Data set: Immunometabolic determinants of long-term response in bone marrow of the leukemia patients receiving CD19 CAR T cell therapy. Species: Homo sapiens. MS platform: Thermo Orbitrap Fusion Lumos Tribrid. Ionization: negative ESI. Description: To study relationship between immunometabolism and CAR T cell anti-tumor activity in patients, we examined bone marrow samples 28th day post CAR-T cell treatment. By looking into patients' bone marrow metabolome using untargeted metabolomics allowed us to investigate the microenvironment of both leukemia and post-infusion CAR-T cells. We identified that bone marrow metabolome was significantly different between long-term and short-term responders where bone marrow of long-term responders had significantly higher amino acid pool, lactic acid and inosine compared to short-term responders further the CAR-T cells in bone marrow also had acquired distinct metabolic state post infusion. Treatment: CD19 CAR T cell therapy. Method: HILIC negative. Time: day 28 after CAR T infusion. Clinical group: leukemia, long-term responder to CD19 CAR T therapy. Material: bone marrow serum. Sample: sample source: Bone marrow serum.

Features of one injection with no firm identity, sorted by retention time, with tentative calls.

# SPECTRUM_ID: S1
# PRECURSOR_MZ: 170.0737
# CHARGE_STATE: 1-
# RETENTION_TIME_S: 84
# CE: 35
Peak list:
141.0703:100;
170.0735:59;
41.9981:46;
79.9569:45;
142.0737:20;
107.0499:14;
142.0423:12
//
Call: Mass differences fit C2H4 to 142.0423. By mass alone: 141.0703 C11H9-.

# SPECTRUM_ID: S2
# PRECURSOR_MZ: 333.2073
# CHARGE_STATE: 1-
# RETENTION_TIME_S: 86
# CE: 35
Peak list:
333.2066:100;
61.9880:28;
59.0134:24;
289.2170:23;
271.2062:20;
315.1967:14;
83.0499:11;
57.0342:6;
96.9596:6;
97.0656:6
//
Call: Ion formula C20H29O4-; adduct and structure open.
Peak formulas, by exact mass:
57.0342 C3H5O-
59.0134 C2H3O2-
83.0499 C5H7O-
97.0656 C6H9O-
271.2062 C19H27O- loss of CH2O3
333.2066 C20H29O4- precursor

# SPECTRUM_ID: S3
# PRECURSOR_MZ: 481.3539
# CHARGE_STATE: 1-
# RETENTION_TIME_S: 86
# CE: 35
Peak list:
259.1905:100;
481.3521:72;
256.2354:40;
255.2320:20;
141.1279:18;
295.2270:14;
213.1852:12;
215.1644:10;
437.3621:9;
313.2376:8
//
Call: Ion C28H49O6-, likely [M-H]- of C28H50O6; structure open.
Peak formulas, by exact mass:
141.1279 C9H17O-
213.1852 C13H25O2-
215.1644 C12H23O3-
255.2320 C16H31O2-
259.1905 C14H27O4-
295.2270 C18H31O3-
313.2376 C18H33O4-
437.3621 C27H49O4- loss of CO2
481.3521 C28H49O6- precursor

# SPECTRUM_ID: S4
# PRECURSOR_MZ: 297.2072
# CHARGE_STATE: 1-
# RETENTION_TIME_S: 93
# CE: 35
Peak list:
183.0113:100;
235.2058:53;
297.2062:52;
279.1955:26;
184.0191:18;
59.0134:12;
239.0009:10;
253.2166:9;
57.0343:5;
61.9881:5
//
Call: Ion formula C17H29O4-; adduct and structure open.

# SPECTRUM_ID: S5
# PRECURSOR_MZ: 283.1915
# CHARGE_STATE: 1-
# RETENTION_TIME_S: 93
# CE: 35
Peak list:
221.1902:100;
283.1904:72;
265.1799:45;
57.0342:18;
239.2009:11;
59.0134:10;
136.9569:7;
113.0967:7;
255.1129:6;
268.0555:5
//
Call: Ion C16H27O4-, likely [M-H]- of C16H28O4; structure open. Class: Fatty Acyls. The spectrum may be mixed.
Peak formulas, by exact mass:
57.0342 C3H5O-
59.0134 C2H3O2-
113.0967 C7H13O-
221.1902 C15H25O- loss of CH2O3
239.2009 C15H27O2- loss of CO2
265.1799 C16H25O3- loss of H2O
283.1904 C16H27O4- precursor

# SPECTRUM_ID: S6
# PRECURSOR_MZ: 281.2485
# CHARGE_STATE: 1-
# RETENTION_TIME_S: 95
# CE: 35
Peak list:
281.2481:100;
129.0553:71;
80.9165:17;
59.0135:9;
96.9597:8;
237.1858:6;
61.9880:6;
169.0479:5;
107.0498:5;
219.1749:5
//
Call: Tentative composition C18H33O2-. A better scan would help confirm this.

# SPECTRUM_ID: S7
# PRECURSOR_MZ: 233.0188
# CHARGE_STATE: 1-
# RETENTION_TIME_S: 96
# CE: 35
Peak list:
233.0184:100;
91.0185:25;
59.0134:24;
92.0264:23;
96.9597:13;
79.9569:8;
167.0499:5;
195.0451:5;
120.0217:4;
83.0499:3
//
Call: Ion C13H8ClO2-, likely [M-H]- of C13H9ClO2; structure open. Class: Benzene and substituted derivatives. The selected precursor is its M+2 isotope peak.

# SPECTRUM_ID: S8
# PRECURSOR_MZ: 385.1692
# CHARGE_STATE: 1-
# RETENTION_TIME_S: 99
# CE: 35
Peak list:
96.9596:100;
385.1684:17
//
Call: Ion C19H29O6S-, likely [M-H]- of C19H30O6S; structure open. A better scan would help confirm this.
Structure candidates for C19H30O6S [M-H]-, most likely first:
CC12CCC(OS(=O)(=O)O)CC1=CCC1C2CCC2(C)C(O)C(O)CC12 0.09
CC12CCC3C(CCC4C(O)C(OS(=O)(=O)O)CCC43C)C1CCC2=O 0.07
11-beta-Hydroxyandrosterone-3-sulfate, CC12CC(O)C3C(CCC4CC(OS(=O)(=O)O)CCC43C)C1CCC2=O 0.07
CC12CCC(O)CC1=CC(O)C1C2CCC2(C)C(OS(=O)(=O)O)CCC12 0.03
other 0.74
Peak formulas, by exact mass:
96.9596 HO4S-
385.1684 C19H29O6S- precursor

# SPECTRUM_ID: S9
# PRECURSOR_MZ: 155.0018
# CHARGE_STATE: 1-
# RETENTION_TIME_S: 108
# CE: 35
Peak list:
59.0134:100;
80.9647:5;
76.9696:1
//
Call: Ion formula C3H7O5S-; adduct and structure open. A better scan would help confirm this. The spectrum may be mixed.
Peak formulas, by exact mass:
59.0134 C2H3O2- loss of CH4O3S
80.9647 HO3S- loss of C3H6O2

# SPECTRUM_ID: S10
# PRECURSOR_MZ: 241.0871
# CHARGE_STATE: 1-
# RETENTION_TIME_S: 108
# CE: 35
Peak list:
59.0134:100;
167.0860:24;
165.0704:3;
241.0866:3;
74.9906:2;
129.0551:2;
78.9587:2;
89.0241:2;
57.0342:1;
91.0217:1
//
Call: Likely 2-benzhydryloxyacetic acid, O=C(O)COC(c1ccccc1)c1ccccc1 (C15H14O3, [M-H]-).
Structure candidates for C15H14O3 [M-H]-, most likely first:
2-benzhydryloxyacetic acid, O=C(O)COC(c1ccccc1)c1ccccc1 0.78
other 0.22
Peak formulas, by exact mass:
59.0134 C2H3O2- acetate or sugar cross-ring ion
167.0860 C13H11- loss of C2H2O3
241.0866 C15H13O3- precursor

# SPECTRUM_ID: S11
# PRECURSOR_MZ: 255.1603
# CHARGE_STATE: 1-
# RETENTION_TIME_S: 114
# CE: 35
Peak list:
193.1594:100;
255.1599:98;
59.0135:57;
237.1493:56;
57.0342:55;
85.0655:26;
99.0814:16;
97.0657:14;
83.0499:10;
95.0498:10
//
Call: A weak lead: FA 14:2;O2, C14H24O4, [M-H]-. The spectrum may be mixed.
Peak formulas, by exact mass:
57.0342 C3H5O-
59.0135 C2H3O2-
83.0499 C5H7O-
85.0655 C5H9O-
95.0498 C6H7O-
97.0657 C6H9O-
99.0814 C6H11O-
193.1594 C13H21O- loss of CH2O3
237.1493 C14H21O3- loss of H2O
255.1599 C14H23O4- precursor

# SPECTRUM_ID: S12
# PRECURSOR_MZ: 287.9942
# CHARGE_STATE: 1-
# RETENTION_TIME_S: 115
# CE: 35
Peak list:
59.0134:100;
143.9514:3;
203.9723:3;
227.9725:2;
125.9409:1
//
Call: By mass alone: 59.0134 C2H3O2-. Formula candidates: C8H8N3O5P2- (score 0.28, explains 93%).

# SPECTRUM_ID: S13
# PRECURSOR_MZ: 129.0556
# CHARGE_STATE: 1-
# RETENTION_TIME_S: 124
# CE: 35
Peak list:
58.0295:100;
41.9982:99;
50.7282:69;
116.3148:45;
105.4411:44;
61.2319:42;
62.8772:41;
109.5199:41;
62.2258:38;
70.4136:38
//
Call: Ion formula C6H9O3-; adduct and structure open. Much of the strong signal is not assigned to this ion.

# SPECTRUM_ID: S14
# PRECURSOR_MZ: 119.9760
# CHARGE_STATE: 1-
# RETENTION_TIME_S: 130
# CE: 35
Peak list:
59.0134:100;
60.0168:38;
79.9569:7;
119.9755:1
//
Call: Tentative composition C2H2NO3S-. Much of the strong signal is not assigned to this ion.

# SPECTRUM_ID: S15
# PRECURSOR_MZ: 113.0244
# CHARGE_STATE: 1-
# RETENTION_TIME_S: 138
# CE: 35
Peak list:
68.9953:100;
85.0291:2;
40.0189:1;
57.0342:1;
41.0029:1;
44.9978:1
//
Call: Ion C5H5O3-, likely [M-H]- of C5H6O3; structure open. Much of the strong signal is not assigned to this ion. The spectrum may be mixed.

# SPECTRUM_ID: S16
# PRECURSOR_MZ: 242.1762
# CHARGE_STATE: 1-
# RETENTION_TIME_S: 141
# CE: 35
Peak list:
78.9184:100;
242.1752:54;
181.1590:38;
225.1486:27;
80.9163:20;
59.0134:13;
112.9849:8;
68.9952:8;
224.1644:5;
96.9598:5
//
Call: Ion C13H24NO3-, likely [M-H]- of C13H25NO3; structure open.

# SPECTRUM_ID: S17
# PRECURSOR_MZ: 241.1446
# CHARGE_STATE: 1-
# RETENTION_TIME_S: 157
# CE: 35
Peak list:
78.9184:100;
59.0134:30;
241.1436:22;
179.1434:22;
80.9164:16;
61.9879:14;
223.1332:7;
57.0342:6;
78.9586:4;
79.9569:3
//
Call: Ion formula C13H21O4-; adduct and structure open. Much of the strong signal is not assigned to this ion.

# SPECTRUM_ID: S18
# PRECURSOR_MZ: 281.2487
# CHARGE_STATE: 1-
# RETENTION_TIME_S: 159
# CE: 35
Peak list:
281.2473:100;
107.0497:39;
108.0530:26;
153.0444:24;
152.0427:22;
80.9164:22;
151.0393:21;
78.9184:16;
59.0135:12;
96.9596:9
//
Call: A weak lead: FA 18:1, C18H34O2, [M-H]-.

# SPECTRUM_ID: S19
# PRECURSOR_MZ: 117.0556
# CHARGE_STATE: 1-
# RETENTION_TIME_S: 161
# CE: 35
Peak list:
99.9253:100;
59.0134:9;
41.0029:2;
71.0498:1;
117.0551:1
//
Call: Ion formula C5H9O3-; adduct and structure open. This ion alone may not settle the call. Much of the strong signal is not assigned to this ion. The spectrum may be mixed.

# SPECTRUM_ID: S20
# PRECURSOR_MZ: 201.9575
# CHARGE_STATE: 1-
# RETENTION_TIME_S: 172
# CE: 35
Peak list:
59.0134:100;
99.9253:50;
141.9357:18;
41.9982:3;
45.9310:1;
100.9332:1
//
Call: Mass differences fit C2H4O2 to 141.9357.

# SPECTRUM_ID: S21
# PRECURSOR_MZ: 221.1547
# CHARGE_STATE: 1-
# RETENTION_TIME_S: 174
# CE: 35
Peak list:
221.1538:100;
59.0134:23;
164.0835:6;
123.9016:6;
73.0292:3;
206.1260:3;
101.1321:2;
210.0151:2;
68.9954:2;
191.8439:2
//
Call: Ion C14H21O2-, likely [M-H]- of C14H22O2; structure open. A better scan would help confirm this.
Structure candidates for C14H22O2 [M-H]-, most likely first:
Rishitin, C=C(C)C1CCC2=C(C1)C(C)C(O)C(O)C2 0.10
other 0.90
Peak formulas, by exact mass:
59.0134 C2H3O2-
73.0292 C3H5O2-
101.1321 C7H17-
164.0835 C10H12O2-•
221.1538 C14H21O2- precursor

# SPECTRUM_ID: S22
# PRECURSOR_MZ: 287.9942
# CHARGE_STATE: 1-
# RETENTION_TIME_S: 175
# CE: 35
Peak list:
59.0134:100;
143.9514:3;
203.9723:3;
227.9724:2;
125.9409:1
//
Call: By mass alone: 59.0134 C2H3O2-. Formula candidates: C8H8N3O5P2- (score 0.44, explains 94%).

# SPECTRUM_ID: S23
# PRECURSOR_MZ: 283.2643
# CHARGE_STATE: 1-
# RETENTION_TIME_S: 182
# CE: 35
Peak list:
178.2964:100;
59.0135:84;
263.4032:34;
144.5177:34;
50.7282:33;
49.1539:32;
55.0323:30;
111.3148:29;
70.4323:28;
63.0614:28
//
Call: Ion C18H35O2-, likely [M-H]- of C18H36O2; structure open. Much of the strong signal is not assigned to this ion.

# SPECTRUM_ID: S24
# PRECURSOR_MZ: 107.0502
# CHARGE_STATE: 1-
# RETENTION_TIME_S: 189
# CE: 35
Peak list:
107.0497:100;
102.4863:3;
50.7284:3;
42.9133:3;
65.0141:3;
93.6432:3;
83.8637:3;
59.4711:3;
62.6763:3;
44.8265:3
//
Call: Ion formula C7H7O-; adduct and structure open. A better scan would help confirm this.

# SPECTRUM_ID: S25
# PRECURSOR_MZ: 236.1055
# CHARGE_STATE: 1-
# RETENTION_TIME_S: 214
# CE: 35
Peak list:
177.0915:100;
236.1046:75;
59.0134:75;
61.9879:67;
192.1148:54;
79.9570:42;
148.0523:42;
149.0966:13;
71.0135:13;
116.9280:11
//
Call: Mass differences fit CO2 to 192.1148. By mass alone: 71.0135 C3H3O2-, 59.0134 C2H3O2-. Formula candidates: C9H19NO4P- (score 0.22, explains 70%).

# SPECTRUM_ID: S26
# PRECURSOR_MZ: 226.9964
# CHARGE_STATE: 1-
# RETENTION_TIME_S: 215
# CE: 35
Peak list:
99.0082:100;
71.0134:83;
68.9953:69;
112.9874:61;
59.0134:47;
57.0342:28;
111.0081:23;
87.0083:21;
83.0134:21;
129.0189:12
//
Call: Ion C6H8ClO7-, likely [M+Cl]- of C6H8O7; structure open. This ion alone may not settle the call.
Peak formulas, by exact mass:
57.0342 C3H5O-
59.0134 C2H3O2-
71.0134 C3H3O2-
83.0134 C4H3O2-
87.0083 C3H3O3-
99.0082 C4H3O3-
111.0081 C5H3O3-
112.9874 C4HO4-
129.0189 C5H5O4- loss of CH3ClO3

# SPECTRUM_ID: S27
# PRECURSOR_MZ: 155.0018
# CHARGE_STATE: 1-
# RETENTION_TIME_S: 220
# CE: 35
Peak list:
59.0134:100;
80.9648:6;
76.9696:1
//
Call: Tentative composition C3H7O5S-. A better scan would help confirm this.
Peak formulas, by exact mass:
59.0134 C2H3O2- loss of CH4O3S
80.9648 HO3S- loss of C3H6O2

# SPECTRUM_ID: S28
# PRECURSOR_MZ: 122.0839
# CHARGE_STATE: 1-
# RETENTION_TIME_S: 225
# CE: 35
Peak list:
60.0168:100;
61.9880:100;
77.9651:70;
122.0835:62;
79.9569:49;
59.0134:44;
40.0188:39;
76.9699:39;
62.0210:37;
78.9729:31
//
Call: Not annotated.

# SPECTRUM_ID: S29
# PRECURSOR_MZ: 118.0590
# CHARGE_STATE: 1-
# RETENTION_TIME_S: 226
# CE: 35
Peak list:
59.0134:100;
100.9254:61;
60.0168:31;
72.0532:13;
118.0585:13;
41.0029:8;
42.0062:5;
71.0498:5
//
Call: Ion formula C5H9O3-; adduct and structure open. The selected precursor is its M+1 isotope peak.

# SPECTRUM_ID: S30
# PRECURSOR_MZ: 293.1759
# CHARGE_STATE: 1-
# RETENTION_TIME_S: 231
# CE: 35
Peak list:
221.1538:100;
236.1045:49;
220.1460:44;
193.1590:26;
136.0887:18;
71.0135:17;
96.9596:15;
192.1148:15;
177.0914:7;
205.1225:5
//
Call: [M-H]- of C17H26O4; probably CC(C)(C)C1=CC(O)(CCC(=O)O)C=C(C(C)(C)C)C1=O or a near isomer.
Structure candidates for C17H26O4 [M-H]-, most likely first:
CC(C)(C)C1=CC(O)(CCC(=O)O)C=C(C(C)(C)C)C1=O 0.48
other 0.52
Peak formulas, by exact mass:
71.0135 C3H3O2-
136.0887 C9H12O-•
177.0914 C11H13O2-
192.1148 C12H16O2-•
193.1590 C13H21O-
205.1225 C13H17O2- loss of C4H8O2
220.1460 C14H20O2-•
221.1538 C14H21O2- loss of C3H4O2
236.1045 C13H16O4-•
